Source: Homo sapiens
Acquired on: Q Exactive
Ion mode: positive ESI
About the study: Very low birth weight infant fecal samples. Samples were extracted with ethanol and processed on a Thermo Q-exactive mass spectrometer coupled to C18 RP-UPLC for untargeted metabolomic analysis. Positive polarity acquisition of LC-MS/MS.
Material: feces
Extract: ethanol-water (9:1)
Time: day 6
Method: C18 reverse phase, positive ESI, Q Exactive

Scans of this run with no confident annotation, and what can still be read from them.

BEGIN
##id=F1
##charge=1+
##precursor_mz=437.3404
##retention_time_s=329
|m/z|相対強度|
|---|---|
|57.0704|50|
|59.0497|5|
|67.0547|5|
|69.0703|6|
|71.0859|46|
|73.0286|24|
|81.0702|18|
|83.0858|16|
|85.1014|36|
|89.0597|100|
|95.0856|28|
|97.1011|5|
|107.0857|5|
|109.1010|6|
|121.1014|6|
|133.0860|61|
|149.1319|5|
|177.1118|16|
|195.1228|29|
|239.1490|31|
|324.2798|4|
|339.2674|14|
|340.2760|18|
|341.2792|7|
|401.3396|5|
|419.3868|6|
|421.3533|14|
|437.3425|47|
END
Best ion formula, uncertain: C30H45O2+. This ion alone may not settle the call. (p = 0.77).
Peak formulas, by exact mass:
437.3425 C30H45O2+ (precursor)
340.2760 C24H36O+•
339.2674 C24H35O+ (loss of C6H10O)
149.1319 C11H17+
121.1014 C9H13+
109.1010 C8H13+
107.0857 C8H11+
97.1011 C7H13+
95.0856 C7H11+
85.1014 C6H13+
83.0858 C6H11+
81.0702 C6H9+
73.0286 C3H5O2+
71.0859 C5H11+
69.0703 C5H9+
67.0547 C5H7+
59.0497 C3H7O+
57.0704 C4H9+

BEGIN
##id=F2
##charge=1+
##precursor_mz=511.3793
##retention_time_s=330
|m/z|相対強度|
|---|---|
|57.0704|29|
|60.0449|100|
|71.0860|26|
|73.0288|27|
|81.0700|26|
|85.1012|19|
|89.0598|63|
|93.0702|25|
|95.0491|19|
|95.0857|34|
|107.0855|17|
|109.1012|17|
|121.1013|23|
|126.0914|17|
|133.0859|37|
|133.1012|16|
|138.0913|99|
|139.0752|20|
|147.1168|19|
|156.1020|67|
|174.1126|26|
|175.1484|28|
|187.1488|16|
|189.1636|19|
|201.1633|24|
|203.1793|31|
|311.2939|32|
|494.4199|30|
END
Best ion formula, uncertain: C33H51O4+. A better scan would help confirm this. (p = 0.86).
Peak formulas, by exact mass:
311.2939 C20H39O2+
203.1793 C15H23+
201.1633 C15H21+
189.1636 C14H21+
187.1488 C14H19+
175.1484 C13H19+
147.1168 C11H15+
139.0752 C8H11O2+
133.1012 C10H13+
121.1013 C9H13+
109.1012 C8H13+
107.0855 C8H11+
95.0857 C7H11+
95.0491 C6H7O+
93.0702 C7H9+
85.1012 C6H13+
81.0700 C6H9+
73.0288 C3H5O2+
71.0860 C5H11+
57.0704 C4H9+

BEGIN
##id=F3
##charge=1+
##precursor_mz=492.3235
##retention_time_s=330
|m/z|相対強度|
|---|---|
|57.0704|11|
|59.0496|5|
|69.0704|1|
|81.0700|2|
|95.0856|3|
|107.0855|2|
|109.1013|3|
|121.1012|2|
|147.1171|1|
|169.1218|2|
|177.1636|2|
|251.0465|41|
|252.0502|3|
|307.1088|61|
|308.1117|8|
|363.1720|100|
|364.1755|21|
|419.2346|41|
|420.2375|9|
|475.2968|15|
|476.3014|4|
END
[M+NH4]+ of C28H43O4P; best candidate, uncertain: bis(2,4-ditert-butylphenyl) hydrogen phosphate, CC(C)(C)c1ccc(OP(=O)(O)Oc2ccc(C(C)(C)C)cc2C(C)(C)C)c(C(C)(C)C)c1. Class: Organic phosphoric acids and derivatives. (p = 0.64).
Possible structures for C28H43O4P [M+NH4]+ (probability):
bis(2,4-ditert-butylphenyl) hydrogen phosphate, CC(C)(C)c1ccc(OP(=O)(O)Oc2ccc(C(C)(C)C)cc2C(C)(C)C)c(C(C)(C)C)c1 0.64
bis(2,6-ditert-butylphenyl) hydrogen phosphate, CC(C)(C)c1cccc(C(C)(C)C)c1OP(=O)(O)Oc1c(C(C)(C)C)cccc1C(C)(C)C 0.04
bis(3,5-ditert-butylphenyl) hydrogen phosphate, CC(C)(C)c1cc(OP(=O)(O)Oc2cc(C(C)(C)C)cc(C(C)(C)C)c2)cc(C(C)(C)C)c1 0.03
none of these 0.29
Peak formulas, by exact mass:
475.2968 C28H44O4P+ (loss of NH3)
419.2346 C24H36O4P+ (loss of C4H11N)
363.1720 C20H28O4P+
307.1088 C16H20O4P+
251.0465 C12H12O4P+
59.0496 C3H7O+
57.0704 C4H9+

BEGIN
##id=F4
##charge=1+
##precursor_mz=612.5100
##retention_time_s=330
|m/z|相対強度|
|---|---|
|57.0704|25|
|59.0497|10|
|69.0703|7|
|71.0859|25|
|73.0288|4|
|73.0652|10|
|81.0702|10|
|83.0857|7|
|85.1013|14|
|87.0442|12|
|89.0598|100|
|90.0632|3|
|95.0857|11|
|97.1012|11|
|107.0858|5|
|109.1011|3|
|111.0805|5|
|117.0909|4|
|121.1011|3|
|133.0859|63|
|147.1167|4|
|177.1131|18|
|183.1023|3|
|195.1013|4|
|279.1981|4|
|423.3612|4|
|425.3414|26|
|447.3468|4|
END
Small ions: 97.1012 C7H13+, 95.0857 C7H11+, 89.0598 C4H9O2+, 87.0442 C4H7O2+, 85.1013 C6H13+, 83.0857 C6H11+, 81.0702 C6H9+, 73.0652 C4H9O+, 71.0859 C5H11+, 69.0703 C5H9+, 59.0497 C3H7O+, 57.0704 C4H9+. Often a marker: 89.0598 (polyethylene glycol unit); isomers are possible.

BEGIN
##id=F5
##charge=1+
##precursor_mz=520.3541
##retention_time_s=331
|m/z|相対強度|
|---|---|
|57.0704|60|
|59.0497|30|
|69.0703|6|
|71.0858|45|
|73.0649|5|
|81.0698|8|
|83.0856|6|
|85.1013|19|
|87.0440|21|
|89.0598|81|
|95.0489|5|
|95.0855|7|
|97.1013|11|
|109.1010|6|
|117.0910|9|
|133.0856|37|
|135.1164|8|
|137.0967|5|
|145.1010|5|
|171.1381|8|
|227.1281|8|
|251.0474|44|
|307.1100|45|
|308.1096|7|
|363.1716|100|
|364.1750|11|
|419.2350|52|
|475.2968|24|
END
Ion C30H51NO4P+, likely [M+NH4]+ of C30H47O4P; structure open. (p = 0.75).
Possible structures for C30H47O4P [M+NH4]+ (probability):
bis(2,4-ditert-butylphenyl) ethyl phosphate, CCOP(=O)(Oc1ccc(C(C)(C)C)cc1C(C)(C)C)Oc1ccc(C(C)(C)C)cc1C(C)(C)C 0.45
none of these 0.55
Peak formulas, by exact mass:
475.2968 C28H44O4P+ (loss of C2H7N)
419.2350 C24H36O4P+
363.1716 C20H28O4P+
307.1100 C16H20O4P+
251.0474 C12H12O4P+
145.1010 C11H13+
137.0967 C9H13O+
135.1164 C10H15+
109.1010 C8H13+
97.1013 C7H13+
95.0855 C7H11+
95.0489 C6H7O+
85.1013 C6H13+
83.0856 C6H11+
81.0698 C6H9+
73.0649 C4H9O+
71.0858 C5H11+
69.0703 C5H9+
59.0497 C3H7O+
57.0704 C4H9+

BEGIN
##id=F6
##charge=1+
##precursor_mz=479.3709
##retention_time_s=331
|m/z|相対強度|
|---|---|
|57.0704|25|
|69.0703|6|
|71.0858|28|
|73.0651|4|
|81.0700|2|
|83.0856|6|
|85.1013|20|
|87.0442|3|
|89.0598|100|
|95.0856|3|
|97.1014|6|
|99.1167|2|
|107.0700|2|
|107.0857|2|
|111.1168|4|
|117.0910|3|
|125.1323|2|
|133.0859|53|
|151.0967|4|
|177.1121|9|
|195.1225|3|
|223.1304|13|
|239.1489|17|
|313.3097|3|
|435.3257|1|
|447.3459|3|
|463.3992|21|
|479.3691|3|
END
Best ion formula, uncertain: C27H52NaO5+. (p = 0.78).
Peak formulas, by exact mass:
479.3691 C27H52NaO5+ (precursor)
223.1304 C11H20NaO3+
151.0967 C6H15O4+
111.1168 C8H15+
97.1014 C7H13+
85.1013 C6H13+
83.0856 C6H11+
73.0651 C4H9O+
71.0858 C5H11+
69.0703 C5H9+
57.0704 C4H9+

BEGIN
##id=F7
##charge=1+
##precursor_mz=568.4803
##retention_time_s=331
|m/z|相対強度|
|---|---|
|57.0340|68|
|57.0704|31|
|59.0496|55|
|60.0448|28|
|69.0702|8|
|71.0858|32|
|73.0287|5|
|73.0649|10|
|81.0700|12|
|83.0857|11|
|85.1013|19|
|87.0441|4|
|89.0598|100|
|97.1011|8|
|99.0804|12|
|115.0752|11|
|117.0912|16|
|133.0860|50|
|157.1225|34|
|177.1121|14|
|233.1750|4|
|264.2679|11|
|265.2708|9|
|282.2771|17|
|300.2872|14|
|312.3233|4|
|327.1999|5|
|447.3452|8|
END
Best ion formula, uncertain: C30H66NO8+. (p = 0.81).
Peak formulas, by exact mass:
327.1999 C14H31O8+
264.2679 C18H34N+
233.1750 C12H25O4+
157.1225 C9H17O2+
117.0912 C6H13O2+
115.0752 C6H11O2+
99.0804 C6H11O+
97.1011 C7H13+
87.0441 C4H7O2+
85.1013 C6H13+
83.0857 C6H11+
81.0700 C6H9+
73.0649 C4H9O+
73.0287 C3H5O2+
71.0858 C5H11+
69.0702 C5H9+
59.0496 C3H7O+
57.0704 C4H9+
57.0340 C3H5O+

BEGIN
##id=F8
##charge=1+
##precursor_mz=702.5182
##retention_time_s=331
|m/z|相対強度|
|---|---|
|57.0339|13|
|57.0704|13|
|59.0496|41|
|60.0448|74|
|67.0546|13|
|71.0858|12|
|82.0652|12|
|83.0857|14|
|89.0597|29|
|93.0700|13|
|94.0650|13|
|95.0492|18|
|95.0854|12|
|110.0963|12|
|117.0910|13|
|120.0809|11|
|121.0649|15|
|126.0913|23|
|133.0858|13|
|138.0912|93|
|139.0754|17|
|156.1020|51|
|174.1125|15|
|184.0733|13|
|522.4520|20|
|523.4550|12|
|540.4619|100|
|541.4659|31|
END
Best ion formula, uncertain: C38H72NO10+. A better scan would help confirm this. (p = 0.64).
Peak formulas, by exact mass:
540.4619 C32H62NO5+
522.4520 C32H60NO4+
184.0733 C9H12O4+•
174.1125 C8H16NO3+
156.1020 C8H14NO2+
139.0754 C8H11O2+
121.0649 C8H9O+
117.0910 C6H13O2+
95.0854 C7H11+
95.0492 C6H7O+
93.0700 C7H9+
83.0857 C6H11+
71.0858 C5H11+
67.0546 C5H7+
59.0496 C3H7O+
57.0704 C4H9+
57.0339 C3H5O+

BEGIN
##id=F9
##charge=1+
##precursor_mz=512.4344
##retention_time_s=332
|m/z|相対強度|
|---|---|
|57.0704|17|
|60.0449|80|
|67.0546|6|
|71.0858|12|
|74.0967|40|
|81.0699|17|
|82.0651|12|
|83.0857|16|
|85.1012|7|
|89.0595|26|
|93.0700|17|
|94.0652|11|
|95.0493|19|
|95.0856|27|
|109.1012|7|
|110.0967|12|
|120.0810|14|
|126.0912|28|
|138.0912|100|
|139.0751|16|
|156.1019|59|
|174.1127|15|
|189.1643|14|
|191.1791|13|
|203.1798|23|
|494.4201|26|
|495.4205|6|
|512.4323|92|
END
Best ion formula, uncertain: C30H58NO5+. A better scan would help confirm this. (p = 0.69).
Peak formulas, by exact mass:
512.4323 C30H58NO5+ (precursor)
494.4201 C30H56NO4+ (loss of H2O)
203.1798 C15H23+
191.1791 C14H23+
189.1643 C14H21+
174.1127 C8H16NO3+
156.1019 C8H14NO2+
139.0751 C8H11O2+
109.1012 C8H13+
95.0856 C7H11+
95.0493 C6H7O+
93.0700 C7H9+
85.1012 C6H13+
83.0857 C6H11+
81.0699 C6H9+
71.0858 C5H11+
67.0546 C5H7+
57.0704 C4H9+

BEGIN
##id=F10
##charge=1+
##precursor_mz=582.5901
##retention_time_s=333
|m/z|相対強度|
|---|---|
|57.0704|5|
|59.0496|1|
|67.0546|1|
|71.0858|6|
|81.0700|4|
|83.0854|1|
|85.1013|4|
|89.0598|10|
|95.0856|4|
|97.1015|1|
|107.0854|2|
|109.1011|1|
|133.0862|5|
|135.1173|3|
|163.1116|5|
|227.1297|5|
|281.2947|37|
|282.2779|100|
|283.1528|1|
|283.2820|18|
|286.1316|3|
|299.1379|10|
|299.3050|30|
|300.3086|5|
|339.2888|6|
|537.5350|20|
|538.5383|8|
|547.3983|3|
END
Best ion formula, uncertain: C36H76N3O2+. (p = 0.58).
Possible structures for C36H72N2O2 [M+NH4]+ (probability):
N-[2-(hexadecanoylamino)ethyl]octadecanamide, CCCCCCCCCCCCCCCCCC(=O)NCCNC(=O)CCCCCCCCCCCCCCC 0.16
none of these 0.84
Peak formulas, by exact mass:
537.5350 C34H69N2O2+ (loss of C2H7N)
299.3050 C18H39N2O+
282.2779 C18H36NO+
281.2947 C18H37N2+
163.1116 C11H15O+
95.0856 C7H11+
81.0700 C6H9+
71.0858 C5H11+
57.0704 C4H9+

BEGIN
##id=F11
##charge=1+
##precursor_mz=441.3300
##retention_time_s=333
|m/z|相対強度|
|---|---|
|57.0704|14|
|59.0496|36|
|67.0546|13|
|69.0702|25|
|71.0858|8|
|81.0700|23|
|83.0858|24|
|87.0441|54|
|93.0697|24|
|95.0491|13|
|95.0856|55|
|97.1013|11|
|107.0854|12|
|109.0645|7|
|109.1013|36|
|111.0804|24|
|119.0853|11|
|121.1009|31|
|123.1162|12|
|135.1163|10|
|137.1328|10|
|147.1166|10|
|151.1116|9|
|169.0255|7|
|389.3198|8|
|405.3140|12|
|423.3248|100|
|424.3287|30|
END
Small ions: 147.1166 C11H15+, 137.1328 C10H17+, 135.1163 C10H15+, 123.1162 C9H15+, 121.1009 C9H13+, 119.0853 C9H11+, 109.1013 C8H13+, 107.0854 C8H11+, 97.1013 C7H13+, 95.0856 C7H11+, 93.0697 C7H9+, 87.0441 C4H7O2+, 83.0858 C6H11+, 81.0700 C6H9+, 71.0858 C5H11+, 69.0702 C5H9+, 67.0546 C5H7+, 59.0496 C3H7O+, 57.0704 C4H9+.

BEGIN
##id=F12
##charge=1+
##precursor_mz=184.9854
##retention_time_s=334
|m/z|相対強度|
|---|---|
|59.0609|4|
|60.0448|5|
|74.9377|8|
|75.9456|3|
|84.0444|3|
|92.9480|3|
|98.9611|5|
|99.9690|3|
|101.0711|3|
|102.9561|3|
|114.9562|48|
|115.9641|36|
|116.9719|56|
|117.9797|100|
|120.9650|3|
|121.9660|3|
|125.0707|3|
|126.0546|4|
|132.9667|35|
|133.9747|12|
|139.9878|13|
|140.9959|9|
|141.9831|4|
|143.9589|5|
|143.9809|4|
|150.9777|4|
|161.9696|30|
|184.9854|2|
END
Reads as inorganic or metal-containing ion. (p = 0.80)

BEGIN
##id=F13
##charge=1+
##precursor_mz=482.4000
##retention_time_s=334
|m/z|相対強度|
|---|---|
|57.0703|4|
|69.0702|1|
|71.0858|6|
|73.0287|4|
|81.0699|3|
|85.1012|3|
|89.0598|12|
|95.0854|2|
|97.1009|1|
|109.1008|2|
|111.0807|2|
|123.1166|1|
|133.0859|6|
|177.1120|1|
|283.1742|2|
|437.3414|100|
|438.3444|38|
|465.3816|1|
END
Precursor loses C2H7N to 437.3414. Small ions: 89.0598 C4H9O2+, 71.0858 C5H11+.

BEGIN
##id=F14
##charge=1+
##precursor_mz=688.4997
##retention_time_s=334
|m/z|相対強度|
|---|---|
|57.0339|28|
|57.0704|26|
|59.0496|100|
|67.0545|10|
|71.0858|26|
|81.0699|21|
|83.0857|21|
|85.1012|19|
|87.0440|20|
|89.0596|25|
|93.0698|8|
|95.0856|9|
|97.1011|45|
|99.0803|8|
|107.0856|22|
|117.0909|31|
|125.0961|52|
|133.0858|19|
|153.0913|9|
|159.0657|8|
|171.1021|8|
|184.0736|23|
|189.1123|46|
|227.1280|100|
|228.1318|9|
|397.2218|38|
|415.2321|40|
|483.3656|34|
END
Best ion formula, uncertain: C37H70NO10+.
Peak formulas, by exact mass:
483.3656 C28H51O6+
415.2321 C21H35O8+
227.1280 C12H19O4+
189.1123 C9H17O4+
184.0736 C9H12O4+•
171.1021 C9H15O3+
159.0657 C7H11O4+
153.0913 C9H13O2+
125.0961 C8H13O+
117.0909 C6H13O2+
107.0856 C8H11+
99.0803 C6H11O+
97.1011 C7H13+
95.0856 C7H11+
93.0698 C7H9+
87.0440 C4H7O2+
85.1012 C6H13+
83.0857 C6H11+
81.0699 C6H9+
71.0858 C5H11+
67.0545 C5H7+
59.0496 C3H7O+
57.0704 C4H9+
57.0339 C3H5O+

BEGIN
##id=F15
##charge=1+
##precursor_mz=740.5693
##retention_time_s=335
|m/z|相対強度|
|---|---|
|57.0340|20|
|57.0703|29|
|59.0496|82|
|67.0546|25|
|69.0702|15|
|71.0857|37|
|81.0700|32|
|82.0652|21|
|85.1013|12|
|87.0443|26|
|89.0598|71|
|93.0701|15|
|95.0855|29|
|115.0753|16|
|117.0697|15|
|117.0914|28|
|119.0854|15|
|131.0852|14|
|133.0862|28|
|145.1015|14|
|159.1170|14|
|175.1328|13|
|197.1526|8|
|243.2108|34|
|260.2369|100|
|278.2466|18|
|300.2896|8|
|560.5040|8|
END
Best ion formula, uncertain: C42H78NO9+. This spectrum alone may not be enough to confirm it. (p = 0.54).
Peak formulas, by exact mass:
560.5040 C36H66NO3+
300.2896 C18H38NO2+
278.2466 C18H32NO+
260.2369 C18H30N+
243.2108 C18H27+
197.1526 C12H21O2+
175.1328 C9H19O3+
159.1170 C12H15+
145.1015 C11H13+
131.0852 C10H11+
119.0854 C9H11+
117.0914 C6H13O2+
117.0697 C9H9+
115.0753 C6H11O2+
95.0855 C7H11+
93.0701 C7H9+
87.0443 C4H7O2+
85.1013 C6H13+
82.0652 C5H8N+
81.0700 C6H9+
71.0857 C5H11+
69.0702 C5H9+
67.0546 C5H7+
59.0496 C3H7O+
57.0703 C4H9+
57.0340 C3H5O+

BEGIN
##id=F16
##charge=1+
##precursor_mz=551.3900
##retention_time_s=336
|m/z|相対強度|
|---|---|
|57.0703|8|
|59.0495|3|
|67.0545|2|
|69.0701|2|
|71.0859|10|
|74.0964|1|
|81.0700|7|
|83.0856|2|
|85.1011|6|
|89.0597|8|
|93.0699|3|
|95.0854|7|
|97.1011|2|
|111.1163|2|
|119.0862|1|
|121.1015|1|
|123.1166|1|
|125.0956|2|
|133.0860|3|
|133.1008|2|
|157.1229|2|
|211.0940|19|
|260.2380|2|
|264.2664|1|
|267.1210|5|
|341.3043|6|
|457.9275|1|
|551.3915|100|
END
Best ion formula, uncertain: C30H56NaO7+.
Peak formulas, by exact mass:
551.3915 C30H56NaO7+ (precursor)
341.3043 C21H41O3+
267.1210 C12H20NaO5+
211.0940 C9H16NaO4+
157.1229 C9H17O2+
133.1008 C10H13+
125.0956 C8H13O+
123.1166 C9H15+
121.1015 C9H13+
119.0862 C9H11+
111.1163 C8H15+
97.1011 C7H13+
95.0854 C7H11+
93.0699 C7H9+
85.1011 C6H13+
83.0856 C6H11+
81.0700 C6H9+
71.0859 C5H11+
69.0701 C5H9+
67.0545 C5H7+
59.0495 C3H7O+
57.0703 C4H9+

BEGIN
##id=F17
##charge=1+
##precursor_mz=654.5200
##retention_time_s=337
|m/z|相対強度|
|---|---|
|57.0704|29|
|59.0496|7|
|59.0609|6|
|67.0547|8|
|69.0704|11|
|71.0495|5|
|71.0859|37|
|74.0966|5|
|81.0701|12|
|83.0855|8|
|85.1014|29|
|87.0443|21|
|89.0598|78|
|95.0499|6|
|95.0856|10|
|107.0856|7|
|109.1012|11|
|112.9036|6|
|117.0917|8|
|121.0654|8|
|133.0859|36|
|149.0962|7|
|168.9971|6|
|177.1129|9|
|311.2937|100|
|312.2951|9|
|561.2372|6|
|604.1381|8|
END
[M+NH4]+ of C34H68O10; a weak lead is CCCCCCCCCCCCCCCCCC(=O)OCCOCCOCCOCCOCCOCCOCCOCCO or something close to it. (p = 0.51).
Possible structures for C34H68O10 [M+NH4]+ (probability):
CCCCCCCCCCCCCCCCCC(=O)OCCOCCOCCOCCOCCOCCOCCOCCO 0.32
none of these 0.68
Peak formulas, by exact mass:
311.2937 C20H39O2+
168.9971 C3H5O8+
149.0962 C10H13O+
121.0654 C8H9O+
117.0917 C6H13O2+
109.1012 C8H13+
107.0856 C8H11+
95.0856 C7H11+
95.0499 C6H7O+
87.0443 C4H7O2+
85.1014 C6H13+
83.0855 C6H11+
81.0701 C6H9+
71.0859 C5H11+
71.0495 C4H7O+
69.0704 C5H9+
67.0547 C5H7+
59.0496 C3H7O+
57.0704 C4H9+

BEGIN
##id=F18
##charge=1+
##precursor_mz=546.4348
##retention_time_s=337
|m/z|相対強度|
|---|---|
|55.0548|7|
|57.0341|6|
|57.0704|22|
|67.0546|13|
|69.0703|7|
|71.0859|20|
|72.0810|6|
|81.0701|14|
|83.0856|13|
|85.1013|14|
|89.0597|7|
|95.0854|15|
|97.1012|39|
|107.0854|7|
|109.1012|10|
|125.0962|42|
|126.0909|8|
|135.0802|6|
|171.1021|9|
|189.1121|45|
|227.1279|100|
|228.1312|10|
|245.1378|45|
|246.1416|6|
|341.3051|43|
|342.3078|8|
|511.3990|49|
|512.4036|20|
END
Ion C30H60NO7+, likely [M+NH4]+ of C30H56O7; structure open. Class: Glycerolipids. (p = 0.99).
Peak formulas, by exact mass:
511.3990 C30H55O6+ (loss of H2O + NH3)
341.3051 C21H41O3+
245.1378 C12H21O5+
227.1279 C12H19O4+
189.1121 C9H17O4+
171.1021 C9H15O3+
135.0802 C9H11O+
125.0962 C8H13O+
109.1012 C8H13+
107.0854 C8H11+
97.1012 C7H13+
95.0854 C7H11+
85.1013 C6H13+
83.0856 C6H11+
81.0701 C6H9+
71.0859 C5H11+
69.0703 C5H9+
67.0546 C5H7+
57.0704 C4H9+
57.0341 C3H5O+
55.0548 C4H7+

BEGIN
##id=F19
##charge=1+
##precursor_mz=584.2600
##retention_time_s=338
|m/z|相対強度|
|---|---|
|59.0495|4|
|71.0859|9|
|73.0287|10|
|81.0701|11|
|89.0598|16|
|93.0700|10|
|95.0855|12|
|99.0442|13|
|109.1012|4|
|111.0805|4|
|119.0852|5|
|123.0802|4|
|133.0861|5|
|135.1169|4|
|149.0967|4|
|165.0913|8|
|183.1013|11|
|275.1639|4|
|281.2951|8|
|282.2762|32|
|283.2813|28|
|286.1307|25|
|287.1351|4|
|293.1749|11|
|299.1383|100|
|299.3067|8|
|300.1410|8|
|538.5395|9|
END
Small ions: 95.0855 C7H11+, 93.0700 C7H9+, 89.0598 C4H9O2+, 81.0701 C6H9+, 73.0287 C3H5O2+, 71.0859 C5H11+. Often a marker: 89.0598 (polyethylene glycol unit); isomers are possible.
